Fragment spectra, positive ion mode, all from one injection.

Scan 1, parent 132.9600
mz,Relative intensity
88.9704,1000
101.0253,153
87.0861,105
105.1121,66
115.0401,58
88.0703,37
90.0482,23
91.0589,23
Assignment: Reads as inorganic or metal-containing ion. A better scan would help confirm this. Estimated probability 0.78. RT = 0.2 min

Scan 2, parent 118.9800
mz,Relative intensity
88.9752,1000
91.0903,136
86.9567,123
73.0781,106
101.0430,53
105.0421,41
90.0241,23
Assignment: Reads as inorganic or metal-containing ion. A better scan would help confirm this. Estimated probability 0.78. RT = 0.2 min

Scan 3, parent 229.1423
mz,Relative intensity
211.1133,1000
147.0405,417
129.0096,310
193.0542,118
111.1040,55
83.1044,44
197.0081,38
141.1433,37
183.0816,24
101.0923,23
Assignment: Ion formula probably C12H21O4+. A better scan would help confirm this. Some main peaks are unassigned, so the spectrum may be mixed. RT = 0.4 min

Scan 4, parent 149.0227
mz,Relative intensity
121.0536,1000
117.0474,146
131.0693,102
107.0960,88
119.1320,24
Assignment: Ion formula probably C8H5O3+. A better scan would help confirm this. Some main peaks are unassigned, so the spectrum may be mixed. RT = 0.5 min

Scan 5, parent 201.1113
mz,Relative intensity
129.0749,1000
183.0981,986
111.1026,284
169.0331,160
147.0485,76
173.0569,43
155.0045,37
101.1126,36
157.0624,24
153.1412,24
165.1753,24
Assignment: Ion formula probably C10H17O4+. A better scan would help confirm this. RT = 0.5 min

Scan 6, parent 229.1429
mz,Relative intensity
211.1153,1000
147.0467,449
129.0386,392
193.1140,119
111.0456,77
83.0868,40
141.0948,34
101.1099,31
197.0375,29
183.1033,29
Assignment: Ion formula probably C12H21O4+. A better scan would help confirm this. Some main peaks are unassigned, so the spectrum may be mixed. RT = 1.2 min

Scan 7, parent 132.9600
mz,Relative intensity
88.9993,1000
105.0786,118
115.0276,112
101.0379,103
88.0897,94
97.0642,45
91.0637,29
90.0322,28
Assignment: Reads as inorganic or metal-containing ion. A better scan would help confirm this. Estimated probability 0.78. RT = 1.3 min

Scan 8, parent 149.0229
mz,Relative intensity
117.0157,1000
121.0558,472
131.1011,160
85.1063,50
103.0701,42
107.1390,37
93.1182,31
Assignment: Ion formula probably C8H5O3+. A better scan would help confirm this. Some main peaks are unassigned, so the spectrum may be mixed. RT = 1.4 min

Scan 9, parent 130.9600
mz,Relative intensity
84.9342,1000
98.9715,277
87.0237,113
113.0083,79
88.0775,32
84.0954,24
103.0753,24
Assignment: Reads as inorganic or metal-containing ion. A better scan would help confirm this. Estimated probability 0.78. RT = 1.5 min

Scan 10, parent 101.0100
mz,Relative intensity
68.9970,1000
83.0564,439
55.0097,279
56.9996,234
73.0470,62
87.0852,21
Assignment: Reads as inorganic or metal-containing ion. A better scan would help confirm this. Estimated probability 0.78. RT = 1.5 min

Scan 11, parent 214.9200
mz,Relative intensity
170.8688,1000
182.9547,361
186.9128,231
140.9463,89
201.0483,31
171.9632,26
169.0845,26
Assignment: Reads as inorganic or metal-containing ion. Estimated probability 0.65. RT = 1.6 min

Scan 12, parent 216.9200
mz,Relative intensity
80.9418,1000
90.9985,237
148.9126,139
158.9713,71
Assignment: Reads as inorganic or metal-containing ion. Estimated probability 0.65. RT = 1.7 min

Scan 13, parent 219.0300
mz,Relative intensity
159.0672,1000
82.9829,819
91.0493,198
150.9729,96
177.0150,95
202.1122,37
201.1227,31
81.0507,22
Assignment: Reads as inorganic or metal-containing ion. A better scan would help confirm this. Estimated probability 0.78. RT = 1.8 min

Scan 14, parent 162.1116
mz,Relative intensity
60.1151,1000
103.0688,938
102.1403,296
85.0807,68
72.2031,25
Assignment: Ion formula probably C7H16NO3+. A better scan would help confirm this. Some main peaks are unassigned, so the spectrum may be mixed. RT = 1.9 min

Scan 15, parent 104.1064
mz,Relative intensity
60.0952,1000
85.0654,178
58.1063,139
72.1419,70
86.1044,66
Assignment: Ion formula probably C5H14NO+. Some main peaks are unassigned, so the spectrum may be mixed. RT = 1.9 min

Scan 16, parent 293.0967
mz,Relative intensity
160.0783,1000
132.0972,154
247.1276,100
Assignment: The ion is C10H17N2O8+. A better scan would help confirm this. Some main peaks are unassigned, so the spectrum may be mixed. RT = 2.0 min

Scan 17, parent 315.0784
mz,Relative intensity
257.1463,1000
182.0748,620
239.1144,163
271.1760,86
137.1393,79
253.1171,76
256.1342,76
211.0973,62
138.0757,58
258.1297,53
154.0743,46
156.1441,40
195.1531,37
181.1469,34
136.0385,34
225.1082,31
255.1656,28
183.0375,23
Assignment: Ion formula probably C10H16N2NaO8+. A better scan would help confirm this. Some main peaks are unassigned, so the spectrum may be mixed. RT = 2.1 min

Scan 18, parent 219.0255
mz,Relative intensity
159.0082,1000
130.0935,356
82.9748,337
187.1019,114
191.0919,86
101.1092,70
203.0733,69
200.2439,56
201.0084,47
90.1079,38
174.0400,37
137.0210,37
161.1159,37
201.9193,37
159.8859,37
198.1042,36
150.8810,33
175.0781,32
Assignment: Reads as inorganic or metal-containing ion. A better scan would help confirm this. Estimated probability 0.75. RT = 2.1 min

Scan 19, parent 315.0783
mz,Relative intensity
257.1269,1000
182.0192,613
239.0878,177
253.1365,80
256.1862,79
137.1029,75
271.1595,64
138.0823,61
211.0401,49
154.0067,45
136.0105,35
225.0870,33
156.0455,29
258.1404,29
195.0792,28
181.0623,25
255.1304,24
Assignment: Ion formula probably C10H16N2NaO8+. A better scan would help confirm this. Some main peaks are unassigned, so the spectrum may be mixed. RT = 2.7 min

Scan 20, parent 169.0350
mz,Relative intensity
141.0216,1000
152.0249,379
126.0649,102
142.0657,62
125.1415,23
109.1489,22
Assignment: Ion formula probably C5H5N4O3+. A better scan would help confirm this. Some main peaks are unassigned, so the spectrum may be mixed. RT = 2.9 min

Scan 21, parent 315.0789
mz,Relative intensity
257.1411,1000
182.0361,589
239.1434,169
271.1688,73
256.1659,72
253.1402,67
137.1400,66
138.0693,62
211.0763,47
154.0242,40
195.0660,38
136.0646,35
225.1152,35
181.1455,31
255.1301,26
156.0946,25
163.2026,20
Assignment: Ion formula probably C10H16N2NaO8+. A better scan would help confirm this. Some main peaks are unassigned, so the spectrum may be mixed. RT = 3.5 min

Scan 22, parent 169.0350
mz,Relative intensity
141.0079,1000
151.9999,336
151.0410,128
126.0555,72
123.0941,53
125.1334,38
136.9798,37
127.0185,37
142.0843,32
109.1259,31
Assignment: The ion is C5H5N4O3+. A better scan would help confirm this. Some main peaks are unassigned, so the spectrum may be mixed. RT = 3.7 min

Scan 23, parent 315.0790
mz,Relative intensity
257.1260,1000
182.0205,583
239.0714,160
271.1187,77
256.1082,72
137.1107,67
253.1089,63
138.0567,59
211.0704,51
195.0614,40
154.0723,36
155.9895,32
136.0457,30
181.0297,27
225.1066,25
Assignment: The ion is C10H16N2NaO8+. A better scan would help confirm this. Some main peaks are unassigned, so the spectrum may be mixed. RT = 3.9 min

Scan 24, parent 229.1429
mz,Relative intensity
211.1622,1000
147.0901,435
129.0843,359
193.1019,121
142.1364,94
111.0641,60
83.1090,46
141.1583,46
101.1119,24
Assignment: Ion formula probably C12H21O4+. A better scan would help confirm this. Some main peaks are unassigned, so the spectrum may be mixed. RT = 5.0 min

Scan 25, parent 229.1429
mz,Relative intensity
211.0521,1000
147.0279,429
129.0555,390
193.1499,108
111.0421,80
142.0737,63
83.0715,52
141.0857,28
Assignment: Ion formula probably C12H21O4+. A better scan would help confirm this. Some main peaks are unassigned, so the spectrum may be mixed. RT = 5.5 min

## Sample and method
Species: Homo sapiens
Instrument: LTQ Orbitrap Velos (Thermo Scientific)
Study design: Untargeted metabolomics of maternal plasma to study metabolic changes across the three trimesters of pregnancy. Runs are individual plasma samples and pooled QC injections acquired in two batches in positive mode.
Material: maternal plasma
Project: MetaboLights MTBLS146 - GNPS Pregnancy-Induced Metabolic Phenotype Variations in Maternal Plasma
Keywords: Homo sapiens
